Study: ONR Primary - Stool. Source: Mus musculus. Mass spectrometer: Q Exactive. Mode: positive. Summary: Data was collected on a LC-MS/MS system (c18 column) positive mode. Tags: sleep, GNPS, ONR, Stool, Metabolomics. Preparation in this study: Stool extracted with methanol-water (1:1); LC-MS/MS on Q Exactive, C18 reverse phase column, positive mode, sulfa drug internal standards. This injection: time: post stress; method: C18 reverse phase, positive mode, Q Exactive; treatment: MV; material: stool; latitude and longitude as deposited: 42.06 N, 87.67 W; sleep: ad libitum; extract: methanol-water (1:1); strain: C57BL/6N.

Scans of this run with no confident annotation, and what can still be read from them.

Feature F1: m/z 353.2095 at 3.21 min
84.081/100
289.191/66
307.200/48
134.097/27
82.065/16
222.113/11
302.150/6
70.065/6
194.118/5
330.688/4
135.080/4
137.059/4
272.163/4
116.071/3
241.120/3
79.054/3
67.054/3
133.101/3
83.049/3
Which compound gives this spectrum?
Low-mass fragments fit 134.097 C9H12N+, 84.081 C5H10N+, 82.065 C5H8N+, 70.065 C4H8N+. Often a marker: 84.081 (lysine or pipecolate immonium); isomers are possible.

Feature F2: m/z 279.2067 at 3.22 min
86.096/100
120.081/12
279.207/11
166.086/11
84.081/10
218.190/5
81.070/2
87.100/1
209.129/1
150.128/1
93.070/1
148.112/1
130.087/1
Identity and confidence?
Best ion formula, uncertain: C16H27N2O2+. This scan alone may not settle the call. Confidence 0.75.
Annotated peaks: 84.081: C5H10N+ | 86.096: C5H12N+ | 120.081: C8H10N+ | 166.086: C9H12NO2+ | 218.190: C15H24N+ | 279.207: C16H27N2O2+ (precursor)

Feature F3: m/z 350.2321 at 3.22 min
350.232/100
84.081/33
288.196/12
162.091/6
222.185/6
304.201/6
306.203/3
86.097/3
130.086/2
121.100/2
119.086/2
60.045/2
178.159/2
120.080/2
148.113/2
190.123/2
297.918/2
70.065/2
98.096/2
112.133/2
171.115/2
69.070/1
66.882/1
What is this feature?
Best ion formula, uncertain: C20H32NO4+. Confidence 0.82.
Annotated peaks: 60.045: C2H6NO+ | 69.070: C5H9+ | 70.065: C4H8N+ | 84.081: C5H10N+ | 86.097: C5H12N+ | 98.096: C6H12N+ | 119.086: C9H11+ | 120.080: C8H10N+ | 121.100: C9H13+ | 130.086: C6H12NO2+ | 148.113: C10H14N+ | 162.091: C10H12NO+ | 178.159: C12H20N+ | 190.123: C12H16NO+ | 222.185: C14H24NO+ | 288.196: C18H26NO2+ | 350.232: C20H32NO4+ (precursor)

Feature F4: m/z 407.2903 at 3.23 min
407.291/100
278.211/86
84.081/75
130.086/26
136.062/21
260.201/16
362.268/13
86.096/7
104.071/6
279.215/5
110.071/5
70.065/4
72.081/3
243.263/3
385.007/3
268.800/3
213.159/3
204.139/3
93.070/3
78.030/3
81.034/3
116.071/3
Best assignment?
Precursor loses CH3NO to 362.268. Formula candidates: C23H39N2O4+ (score 0.63, explains 72%). Top candidate: [M+H]+ of C23H38N2O4. Under C23H39N2O4+: assigned ions: 362.268 C22H36NO3+, 278.211 C17H28NO2+, 260.201 C17H26NO+, 130.086 C6H12NO2+, 104.071 C4H10NO2+, 86.096 C5H12N+, 84.081 C5H10N+, 70.065 C4H8N+.

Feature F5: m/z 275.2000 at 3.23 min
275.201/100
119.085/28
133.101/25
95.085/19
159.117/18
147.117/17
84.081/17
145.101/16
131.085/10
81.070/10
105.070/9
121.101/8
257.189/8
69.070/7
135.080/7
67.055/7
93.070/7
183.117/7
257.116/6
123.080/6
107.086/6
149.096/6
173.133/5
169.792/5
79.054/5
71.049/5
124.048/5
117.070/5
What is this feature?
Precursor loses H2O to 257.189. Low-mass fragments fit 173.133 C13H17+, 159.117 C12H15+, 149.096 C10H13O+, 147.117 C11H15+, 145.101 C11H13+, 133.101 C10H13+, 131.085 C10H11+, 123.080 C8H11O+, 121.101 C9H13+, 119.085 C9H11+, 117.070 C9H9+, 107.086 C8H11+, 105.070 C8H9+, 95.085 C7H11+, 93.070 C7H9+, 84.081 C5H10N+, 81.070 C6H9+, 79.054 C6H7+, 71.049 C4H7O+, 69.070 C5H9+, 67.055 C5H7+. Often a marker: 84.081 (lysine or pipecolate immonium); isomers are possible.

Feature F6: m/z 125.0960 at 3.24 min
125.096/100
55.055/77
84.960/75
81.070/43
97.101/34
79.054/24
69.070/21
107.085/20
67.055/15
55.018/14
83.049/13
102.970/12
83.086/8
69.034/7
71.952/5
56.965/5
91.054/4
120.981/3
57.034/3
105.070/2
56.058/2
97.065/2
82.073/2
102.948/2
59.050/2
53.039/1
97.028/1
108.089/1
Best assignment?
Likely formula C8H12O ([M+H]+, ion C8H13O+). Confidence 0.79.
Annotated peaks: 55.018: C3H3O+ | 55.055: C4H7+ | 67.055: C5H7+ | 69.034: C4H5O+ | 69.070: C5H9+ | 79.054: C6H7+ | 81.070: C6H9+ | 83.049: C5H7O+ | 83.086: C6H11+ | 91.054: C7H7+ | 97.101: C7H13+ | 107.085: C8H11+ | 125.096: C8H13O+ (precursor)

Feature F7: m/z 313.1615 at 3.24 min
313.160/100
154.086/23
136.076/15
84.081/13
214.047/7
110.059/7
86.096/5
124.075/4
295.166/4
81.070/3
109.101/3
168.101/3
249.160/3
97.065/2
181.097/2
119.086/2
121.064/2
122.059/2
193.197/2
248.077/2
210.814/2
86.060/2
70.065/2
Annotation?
Low-mass fragments fit 119.086 C9H11+, 109.101 C8H13+, 97.065 C6H9O+, 86.096 C5H12N+, 86.060 C4H8NO+, 84.081 C5H10N+, 81.070 C6H9+, 70.065 C4H8N+. Often a marker: 86.096 (leucine or isoleucine immonium), 84.081 (lysine or pipecolate immonium); isomers are possible.

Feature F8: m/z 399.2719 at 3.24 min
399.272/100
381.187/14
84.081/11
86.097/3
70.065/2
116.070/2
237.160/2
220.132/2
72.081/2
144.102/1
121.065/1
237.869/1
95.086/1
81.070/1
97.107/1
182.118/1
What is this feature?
Low-mass fragments fit 144.102 C7H14NO2+, 121.065 C8H9O+, 116.070 C5H10NO2+, 95.086 C7H11+, 86.097 C5H12N+, 84.081 C5H10N+, 81.070 C6H9+, 72.081 C4H10N+, 70.065 C4H8N+. Often a marker: 86.097 (leucine or isoleucine immonium), 84.081 (lysine or pipecolate immonium), 70.065 (proline immonium); isomers are possible.

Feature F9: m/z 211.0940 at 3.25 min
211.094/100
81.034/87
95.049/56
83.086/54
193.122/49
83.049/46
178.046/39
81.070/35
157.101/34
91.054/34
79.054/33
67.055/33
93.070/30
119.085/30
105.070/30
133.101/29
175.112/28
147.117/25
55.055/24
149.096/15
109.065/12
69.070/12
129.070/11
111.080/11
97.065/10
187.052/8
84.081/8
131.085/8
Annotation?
Best ion formula, uncertain: C9H16NaO4+. Confidence 0.76.
Annotated peaks: 55.055: C4H7+ | 67.055: C5H7+ | 69.070: C5H9+ | 79.054: C6H7+ | 81.034: C5H5O+ | 81.070: C6H9+ | 83.049: C5H7O+ | 83.086: C6H11+ | 91.054: C7H7+ | 93.070: C7H9+ | 95.049: C6H7O+ | 97.065: C6H9O+ | 105.070: C8H9+ | 109.065: C7H9O+ | 111.080: C7H11O+ | 119.085: C9H11+ | 211.094: C9H16NaO4+ (precursor)
Candidates for C9H16O4 [M+Na]+, with the chance of each: Azelaic acid, O=C(O)CCCCCCCC(=O)O, p=27% | Suberic acid monomethyl ester, COC(=O)CCCCCCC(=O)O, p=4% | not listed, p=69%

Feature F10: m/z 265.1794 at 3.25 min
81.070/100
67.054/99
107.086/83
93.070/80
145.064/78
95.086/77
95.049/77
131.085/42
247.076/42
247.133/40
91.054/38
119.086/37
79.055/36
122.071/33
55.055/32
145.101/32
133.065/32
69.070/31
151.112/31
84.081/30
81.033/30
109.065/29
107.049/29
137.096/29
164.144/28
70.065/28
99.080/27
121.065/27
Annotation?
Low-mass fragments fit 151.112 C10H15O+, 145.101 C11H13+, 137.096 C9H13O+, 131.085 C10H11+, 121.065 C8H9O+, 119.086 C9H11+, 109.065 C7H9O+, 107.086 C8H11+, 107.049 C7H7O+, 99.080 C6H11O+, 95.086 C7H11+, 95.049 C6H7O+, 93.070 C7H9+, 91.054 C7H7+, 84.081 C5H10N+, 81.070 C6H9+, 81.033 C5H5O+, 79.055 C6H7+, 70.065 C4H8N+, 69.070 C5H9+, 67.054 C5H7+, 55.055 C4H7+. Often a marker: 91.054 (benzyl or tropylium), 84.081 (lysine or pipecolate immonium), 70.065 (proline immonium); isomers are possible.

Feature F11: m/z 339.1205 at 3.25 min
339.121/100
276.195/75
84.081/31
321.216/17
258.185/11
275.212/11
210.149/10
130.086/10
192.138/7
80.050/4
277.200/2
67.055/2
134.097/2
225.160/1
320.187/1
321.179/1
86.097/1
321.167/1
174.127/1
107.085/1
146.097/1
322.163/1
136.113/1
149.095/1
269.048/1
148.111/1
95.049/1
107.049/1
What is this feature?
Low-mass fragments fit 130.086 C6H12NO2+, 84.081 C5H10N+. Often a marker: 84.081 (lysine or pipecolate immonium); isomers are possible.

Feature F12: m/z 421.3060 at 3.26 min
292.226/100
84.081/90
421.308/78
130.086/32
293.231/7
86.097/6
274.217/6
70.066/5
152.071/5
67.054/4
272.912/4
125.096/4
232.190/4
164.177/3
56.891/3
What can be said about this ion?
Best ion formula, uncertain: C24H41N2O4+. Confidence 0.73.
Annotated peaks: 67.054: C5H7+ | 70.066: C4H8N+ | 84.081: C5H10N+ | 86.097: C5H12N+ | 130.086: C6H12NO2+ | 152.071: C8H10NO2+ | 274.217: C18H28NO+ | 292.226: C18H30NO2+ | 421.308: C24H41N2O4+ (precursor)

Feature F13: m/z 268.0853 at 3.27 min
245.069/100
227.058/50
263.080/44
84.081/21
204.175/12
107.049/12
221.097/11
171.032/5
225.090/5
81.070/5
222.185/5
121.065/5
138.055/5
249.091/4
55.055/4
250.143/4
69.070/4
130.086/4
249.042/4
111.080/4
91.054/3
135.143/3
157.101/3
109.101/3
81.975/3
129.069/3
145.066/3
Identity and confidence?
Low-mass fragments fit 107.049 C7H7O+, 84.081 C5H10N+. Often a marker: 84.081 (lysine or pipecolate immonium); isomers are possible.

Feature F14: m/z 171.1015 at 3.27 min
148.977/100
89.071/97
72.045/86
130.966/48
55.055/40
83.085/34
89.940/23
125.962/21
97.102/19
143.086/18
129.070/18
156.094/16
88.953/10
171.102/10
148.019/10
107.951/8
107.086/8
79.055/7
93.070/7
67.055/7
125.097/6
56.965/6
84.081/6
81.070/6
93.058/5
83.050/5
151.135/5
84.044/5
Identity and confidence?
Composition C9H15O3+; not identified further. Some main peaks are unassigned, so the spectrum may be mixed.

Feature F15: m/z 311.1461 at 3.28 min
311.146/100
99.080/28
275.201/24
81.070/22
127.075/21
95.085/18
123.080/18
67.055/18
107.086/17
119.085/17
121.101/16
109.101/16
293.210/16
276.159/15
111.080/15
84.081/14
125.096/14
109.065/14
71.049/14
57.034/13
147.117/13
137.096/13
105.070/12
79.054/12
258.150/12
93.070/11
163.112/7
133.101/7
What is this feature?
Low-mass fragments fit 147.117 C11H15+, 137.096 C9H13O+, 133.101 C10H13+, 127.075 C7H11O2+, 125.096 C8H13O+, 123.080 C8H11O+, 121.101 C9H13+, 119.085 C9H11+, 111.080 C7H11O+, 109.101 C8H13+, 109.065 C7H9O+, 107.086 C8H11+, 105.070 C8H9+, 99.080 C6H11O+, 95.085 C7H11+, 93.070 C7H9+, 84.081 C5H10N+, 81.070 C6H9+, 79.054 C6H7+, 71.049 C4H7O+, 67.055 C5H7+, 57.034 C3H5O+. Often a marker: 84.081 (lysine or pipecolate immonium); isomers are possible.
